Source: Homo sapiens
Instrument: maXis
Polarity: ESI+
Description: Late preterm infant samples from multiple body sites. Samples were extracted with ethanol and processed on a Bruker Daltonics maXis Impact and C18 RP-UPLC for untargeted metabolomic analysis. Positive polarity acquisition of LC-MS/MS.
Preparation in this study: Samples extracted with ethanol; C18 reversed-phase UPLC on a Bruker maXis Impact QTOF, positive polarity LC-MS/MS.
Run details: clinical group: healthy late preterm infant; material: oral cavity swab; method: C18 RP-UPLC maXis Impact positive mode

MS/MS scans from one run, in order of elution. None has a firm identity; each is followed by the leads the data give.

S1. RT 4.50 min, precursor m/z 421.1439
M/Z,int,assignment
95.0861,0.05,C7H11+
107.0861,0.06,C8H11+
109.1014,0.11,C8H13+
133.0999,0.05,
149.1315,0.09,
155.1062,0.10,
159.1163,0.05,
173.1147,0.08,
195.1356,0.05,C10H20NaO2+
229.1424,0.12,
269.1711,0.22,
277.2133,0.06,
419.2378,0.18,
421.1442,1.00,C19H26NaO9+ (precursor)
-> Ion formula probably C19H26NaO9+. This scan alone may not settle the call.

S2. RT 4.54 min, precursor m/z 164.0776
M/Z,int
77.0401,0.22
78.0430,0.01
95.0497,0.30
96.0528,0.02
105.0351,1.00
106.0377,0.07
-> Ion formula C10H11O2+; adduct and structure open. What was isolated is the M+1 isotope of that ion.

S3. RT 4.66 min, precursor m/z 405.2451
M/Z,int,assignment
81.0710,0.19,C6H9+
83.0870,0.24,C6H11+
97.1019,0.39,C7H13+
107.0864,0.23,C8H11+
125.0957,1.00,C8H13O+
153.0895,0.21,C9H13O2+
171.1002,0.34,C9H15O3+
189.1112,0.81,C9H17O4+
217.1423,0.81,C11H21O4+
227.1259,0.38,C12H19O4+
245.1348,0.68,
369.2253,0.16,C20H33O6+
387.2345,0.22,C20H35O7+
403.1739,0.15,
-> Ion formula probably C20H37O8+.

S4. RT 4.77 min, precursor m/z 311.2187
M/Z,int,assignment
93.0708,0.10,C7H9+
95.0860,0.12,C7H11+
99.0444,0.09,C5H7O2+
105.0339,0.42,C7H5O+
105.0700,0.09,C8H9+
107.0851,0.12,C8H11+
109.1004,0.07,C8H13+
123.0796,0.10,C8H11O+
125.0950,0.10,C8H13O+
133.0992,0.08,
145.0975,0.08,
149.0588,1.00,C9H9O2+
163.1110,0.08,C11H15O+
309.2012,0.16,
-> Likely formula C18H30O4 ([M+H]+, ion C18H31O4+).

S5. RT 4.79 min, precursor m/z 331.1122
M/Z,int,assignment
93.0718,0.02,
95.0852,0.03,
97.0652,0.04,
105.0337,0.27,C7H5O+
106.0353,0.02,
109.1008,0.04,
123.0794,0.06,
133.1015,0.02,
141.0876,0.04,
149.0587,1.00,
150.0622,0.11,
157.0886,0.02,
197.0096,0.03,
331.1136,0.11,C16H20NaO6+ (precursor)
-> Likely formula C16H20O6 ([M+Na]+, ion C16H20NaO6+).
Possible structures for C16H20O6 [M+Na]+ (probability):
- 2-[2-(2-prop-2-enoyloxyethoxy)ethoxy]ethyl benzoate, C=CC(=O)OCCOCCOCCOC(=O)c1ccccc1 (0.09)
- CCOC(=O)CC1(C2(c3ccccc3)OCCO2)OCCO1 (0.08)
- none of these (0.83)

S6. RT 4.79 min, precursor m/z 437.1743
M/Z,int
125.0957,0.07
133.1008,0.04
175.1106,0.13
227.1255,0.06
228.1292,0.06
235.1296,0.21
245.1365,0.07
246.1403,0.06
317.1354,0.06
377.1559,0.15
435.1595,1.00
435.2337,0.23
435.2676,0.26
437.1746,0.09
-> Likely formula C20H30O9 ([M+Na]+, ion C20H30NaO9+).

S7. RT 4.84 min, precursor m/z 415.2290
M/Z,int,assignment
83.0870,0.15,C6H11+
97.1016,0.62,C7H13+
105.0710,0.15,C8H9+
107.0847,0.28,C8H11+
111.0797,0.15,C7H11O+
125.0961,1.00,C8H13O+
133.0995,0.15,C10H13+
149.0567,0.14,
153.0889,0.16,
171.1008,0.42,C9H15O3+
189.1102,0.55,C9H17O4+
227.1262,0.35,C12H19O4+
261.1085,0.40,
415.2287,0.28,C21H35O8+ (precursor)
-> Ion formula probably C21H35O8+.

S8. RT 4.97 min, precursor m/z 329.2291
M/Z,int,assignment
81.0710,0.21,C6H9+
95.0864,0.25,C7H11+
97.1012,0.20,C7H13+
105.0344,0.31,C7H5O+
107.0856,0.23,C8H11+
109.1007,0.27,C8H13+
125.0952,0.20,C8H13O+
139.1113,0.37,C9H15O+
149.0587,1.00,C9H9O2+
157.1212,0.31,C9H17O2+
175.1096,0.19,
193.1204,0.49,
211.1313,0.66,C12H19O3+
293.2081,0.52,C18H29O3+
-> A weak lead: FA 18:2;O3, C18H32O5, [M+H]+.

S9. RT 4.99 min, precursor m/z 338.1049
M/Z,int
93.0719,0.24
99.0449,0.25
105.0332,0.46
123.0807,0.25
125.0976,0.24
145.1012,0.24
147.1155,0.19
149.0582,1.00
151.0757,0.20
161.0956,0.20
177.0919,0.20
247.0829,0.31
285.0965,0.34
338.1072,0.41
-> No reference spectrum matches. No formula scored well.

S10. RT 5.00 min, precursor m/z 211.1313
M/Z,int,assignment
77.0407,0.09,
79.0563,0.06,
81.0353,0.11,C5H5O+
81.0710,0.14,C6H9+
83.0501,0.10,C5H7O+
91.0554,0.15,C7H7+
93.0709,0.05,C7H9+
95.0500,0.21,C6H7O+
95.0861,0.10,C7H11+
105.0341,1.00,C7H5O+
105.0700,0.08,C8H9+
119.0858,0.05,C9H11+
131.0838,0.06,C10H11+
149.0590,0.42,C9H9O2+
-> Likely formula C12H18O3 ([M+H]+, ion C12H19O3+).

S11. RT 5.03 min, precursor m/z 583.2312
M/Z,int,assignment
131.0845,0.08,
143.0851,0.15,C11H11+
201.1256,0.34,
267.1556,0.16,C13H24NaO4+
343.1472,0.13,
387.2024,0.11,
403.1702,0.27,C20H28NaO7+
463.1883,0.48,
464.1949,0.17,
523.2108,0.72,C24H36NaO11+
524.2134,0.21,
580.3522,0.11,
581.3610,0.18,
583.2315,1.00,C26H40NaO13+ (precursor)
-> Likely formula C26H40O13 ([M+Na]+, ion C26H40NaO13+).

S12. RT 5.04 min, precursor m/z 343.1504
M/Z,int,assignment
95.0487,0.07,C6H7O+
95.0858,0.06,C7H11+
105.0337,1.00,C7H5O+
106.0376,0.09,
109.1008,0.06,C8H13+
125.0943,0.06,C8H13O+
133.1018,0.06,C10H13+
149.0597,0.14,C9H9O2+
149.0974,0.06,C10H13O+
153.0901,0.06,C9H13O2+
155.1070,0.06,C9H15O2+
163.0739,1.00,C10H11O2+
164.0774,0.11,
179.1048,0.06,C11H15O2+
-> [M+H]+ of C20H22O5; a weak lead is Di(propylene glycol) dibenzoate, CC(COCC(C)OC(=O)c1ccccc1)OC(=O)c1ccccc1 or something close to it. This scan alone may not settle the call.
Possible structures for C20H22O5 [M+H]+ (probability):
- Di(propylene glycol) dibenzoate, CC(COCC(C)OC(=O)c1ccccc1)OC(=O)c1ccccc1 (0.28)
- 2-(2-benzoyloxypropoxy)propyl benzoate, CC(COC(=O)c1ccccc1)OCC(C)OC(=O)c1ccccc1 (0.17)
- 3-(3-benzoyloxypropoxy)propyl benzoate, O=C(OCCCOCCCOC(=O)c1ccccc1)c1ccccc1 (0.07)
- none of these (0.48)

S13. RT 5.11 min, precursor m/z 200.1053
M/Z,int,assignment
81.0361,0.05,
81.0573,0.03,
91.0552,0.03,
106.0654,0.14,C7H8N+
107.0747,0.09,
108.0450,0.17,C6H6NO+
109.0521,1.00,
110.0532,0.05,
129.0668,0.02,
155.0818,0.03,
167.0709,0.03,
185.0812,0.07,
198.0920,0.05,
200.1038,0.14,
-> [M+H]+ of C13H13NO; a weak lead is 3-(4-methylanilino)phenol, Cc1ccc(Nc2cccc(O)c2)cc1 or something close to it. Likely class: Benzene and substituted derivatives.

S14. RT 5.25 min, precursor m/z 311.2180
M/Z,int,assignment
79.0554,0.06,C6H7+
81.0711,0.06,C6H9+
105.0337,0.48,C7H5O+
107.0857,0.13,C8H11+
109.1020,0.08,C8H13+
121.0996,0.12,C9H13+
125.0946,0.08,C8H13O+
133.0998,0.08,C10H13+
135.1155,0.06,C10H15+
147.1157,0.08,C11H15+
149.0580,1.00,C9H9O2+
149.0967,0.08,C10H13O+
151.1096,0.08,
165.0907,0.09,C10H13O2+
-> Ion formula probably C18H31O4+.

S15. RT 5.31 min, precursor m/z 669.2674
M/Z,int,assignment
169.0995,0.11,
227.1418,0.21,
287.1648,0.05,
337.1011,0.06,
353.1920,0.13,
369.1659,0.06,C20H26NaO5+
429.1840,0.09,C22H30NaO7+
489.2078,0.15,C24H34NaO9+
490.2086,0.05,
549.2252,0.30,C26H38NaO11+
550.2296,0.10,
609.2470,0.53,C28H42NaO13+
610.2498,0.20,
669.2689,1.00,C30H46NaO15+ (precursor)
-> Ion formula probably C30H46NaO15+. This scan alone may not settle the call.

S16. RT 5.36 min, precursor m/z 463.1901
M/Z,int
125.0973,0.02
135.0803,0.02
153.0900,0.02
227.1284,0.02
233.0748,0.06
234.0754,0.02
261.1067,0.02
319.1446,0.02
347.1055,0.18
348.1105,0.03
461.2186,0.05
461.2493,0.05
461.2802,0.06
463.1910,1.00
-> Ion formula probably C22H32NaO9+. This scan alone may not settle the call.

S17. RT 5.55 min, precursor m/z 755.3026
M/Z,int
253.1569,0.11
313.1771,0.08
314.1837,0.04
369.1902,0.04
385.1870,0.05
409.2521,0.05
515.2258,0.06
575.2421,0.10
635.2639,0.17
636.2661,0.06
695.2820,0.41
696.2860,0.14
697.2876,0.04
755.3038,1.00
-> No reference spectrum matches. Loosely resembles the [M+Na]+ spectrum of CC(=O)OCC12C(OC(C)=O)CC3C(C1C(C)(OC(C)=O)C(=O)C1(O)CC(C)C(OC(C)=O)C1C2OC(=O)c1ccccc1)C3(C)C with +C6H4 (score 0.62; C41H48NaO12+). No formula scored well. Precursor loses C2H4O2 to 695.2820, C6H12O6 to 575.2421.

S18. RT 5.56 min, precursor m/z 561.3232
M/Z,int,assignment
125.0952,0.63,C8H13O+
157.0858,0.33,C8H13O3+
171.1006,0.40,C9H15O3+
189.1110,0.49,C9H17O4+
213.1103,0.69,C11H17O4+
227.1275,0.90,C12H19O4+
245.1357,0.48,C12H21O5+
261.1063,0.32,
263.0753,0.39,C10H15O8+
355.2071,0.32,
373.2205,0.44,C19H33O7+
387.2357,0.36,C20H35O7+
525.3002,0.33,C28H45O9+
559.3205,1.00,
-> Ion formula probably C28H49O11+. This scan alone may not settle the call.

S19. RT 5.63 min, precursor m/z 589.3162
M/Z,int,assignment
125.0957,0.33,C8H13O+
157.0846,0.25,C8H13O3+
171.1002,0.28,C9H15O3+
175.0956,0.18,C8H15O4+
189.1102,0.39,C9H17O4+
213.1098,0.58,C11H17O4+
227.1258,1.00,C12H19O4+
245.1355,0.16,C12H21O5+
383.2040,0.46,C20H31O7+
397.2193,0.25,C21H33O7+
401.2124,0.59,C20H33O8+
415.2308,0.32,C21H35O8+
553.2982,0.19,C29H45O10+
571.3077,0.22,C29H47O11+
-> Ion formula probably C29H49O12+.

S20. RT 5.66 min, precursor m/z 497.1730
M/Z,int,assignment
123.0820,0.02,C8H11O+
125.0584,0.02,
139.1103,0.02,
153.0898,0.02,
233.0762,0.17,C11H14NaO4+
234.0809,0.03,
261.1091,0.07,
291.1922,0.02,
305.0981,0.03,C14H18NaO6+
381.0916,0.16,C19H18NaO7+
382.0944,0.03,
494.2752,0.02,
495.2885,0.04,
497.1747,1.00,C25H30NaO9+ (precursor)
-> Likely formula C25H30O9 ([M+Na]+, ion C25H30NaO9+). Likely class: Benzene and substituted derivatives. This scan alone may not settle the call.

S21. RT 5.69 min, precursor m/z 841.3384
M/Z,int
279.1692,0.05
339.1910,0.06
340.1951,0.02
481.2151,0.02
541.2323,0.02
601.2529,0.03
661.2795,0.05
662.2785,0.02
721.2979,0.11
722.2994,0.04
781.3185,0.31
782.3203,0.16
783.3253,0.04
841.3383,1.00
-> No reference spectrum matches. No formula scored well. Precursor loses C2H4O2 to 781.3185, C6H12O6 to 661.2795.

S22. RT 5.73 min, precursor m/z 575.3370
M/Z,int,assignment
97.1016,0.21,C7H13+
125.0952,0.58,C8H13O+
171.1009,0.43,C9H15O3+
189.1111,0.72,C9H17O4+
227.1255,1.00,C12H19O4+
245.1362,0.40,C12H21O5+
261.1060,0.48,
335.2153,0.27,
337.1015,0.66,
365.1332,0.23,
369.2233,0.42,C20H33O6+
387.2343,0.63,C20H35O7+
415.2316,0.24,C21H35O8+
539.3190,0.19,C29H47O9+
-> Ion formula probably C29H51O11+.

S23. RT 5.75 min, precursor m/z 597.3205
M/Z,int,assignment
125.0935,0.04,C6H14NaO+
189.1088,0.05,
211.0944,0.07,
227.1243,0.04,C10H20NaO4+
283.1491,0.05,
351.1827,0.08,C19H27O6+
369.1884,0.07,
371.2065,0.09,
409.2161,0.22,C20H34NaO7+
410.2191,0.05,
437.2109,0.06,C21H34NaO8+
594.3513,0.04,
595.3376,0.49,
597.3194,1.00,C29H50NaO11+ (precursor)
-> Ion formula C29H50NaO11+; adduct and structure open. Likely class: Glycerolipids. This scan alone may not settle the call.

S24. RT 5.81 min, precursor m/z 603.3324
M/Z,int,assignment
125.0954,0.39,C8H13O+
153.0898,0.15,C9H13O2+
171.0995,0.28,
189.1104,0.52,C9H17O4+
227.1253,1.00,C12H19O4+
228.1290,0.16,
245.1357,0.12,C12H21O5+
365.1329,0.11,
397.2180,0.62,C21H33O7+
398.2228,0.15,
415.2293,0.67,C21H35O8+
416.2330,0.17,
567.3118,0.15,C30H47O10+
585.3232,0.19,C30H49O11+
-> Ion formula probably C30H51O12+. This ion alone may not settle the call.

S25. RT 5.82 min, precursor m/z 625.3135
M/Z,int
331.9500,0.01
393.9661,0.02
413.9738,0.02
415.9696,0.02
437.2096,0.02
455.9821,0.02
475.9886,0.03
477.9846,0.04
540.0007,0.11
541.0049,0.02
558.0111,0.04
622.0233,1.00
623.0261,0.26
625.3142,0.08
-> Ion formula probably C30H50NaO12+. This scan alone may not settle the call. Much of the strong signal is not assigned to this ion.

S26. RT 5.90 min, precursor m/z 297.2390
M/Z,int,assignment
81.0706,0.68,C6H9+
91.0537,0.68,C7H7+
93.0704,0.82,C7H9+
95.0861,1.00,C7H11+
105.0706,0.47,C8H9+
107.0853,0.73,C8H11+
109.1008,0.93,C8H13+
121.1000,0.78,C9H13+
133.1002,0.62,C10H13+
137.0953,0.50,C9H13O+
147.1158,0.56,C11H15+
151.1121,0.74,C10H15O+
179.1407,0.46,
281.2079,0.59,C17H29O3+
-> Ion formula probably C18H33O3+. This scan alone may not settle the call.

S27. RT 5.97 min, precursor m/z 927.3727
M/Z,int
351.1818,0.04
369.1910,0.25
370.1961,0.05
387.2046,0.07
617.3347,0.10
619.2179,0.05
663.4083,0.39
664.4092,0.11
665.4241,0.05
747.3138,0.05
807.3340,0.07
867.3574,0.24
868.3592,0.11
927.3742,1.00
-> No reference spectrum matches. No formula scored well. Precursor loses C2H4O2 to 867.3574, C6H12O6 to 747.3138.

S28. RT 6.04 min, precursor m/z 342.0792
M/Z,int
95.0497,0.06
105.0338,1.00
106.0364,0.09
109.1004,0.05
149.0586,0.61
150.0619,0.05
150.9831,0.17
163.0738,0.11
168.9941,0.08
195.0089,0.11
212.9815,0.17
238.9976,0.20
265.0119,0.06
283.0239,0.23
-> Likely calcium adduct ion: CaC17H19N2OCl+.

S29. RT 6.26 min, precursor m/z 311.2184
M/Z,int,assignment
93.0704,0.06,C7H9+
95.0492,0.05,C6H7O+
105.0335,0.47,C7H5O+
109.0998,0.05,C8H13+
133.0993,0.05,C10H13+
140.9937,0.06,
149.0581,1.00,C9H9O2+
151.1082,0.05,
165.1251,0.05,
193.1210,0.05,C12H17O2+
247.2025,0.06,
275.1964,0.05,
293.2074,0.61,
294.2104,0.10,
-> Ion formula C18H31O4+; adduct and structure open. This scan alone may not settle the call.
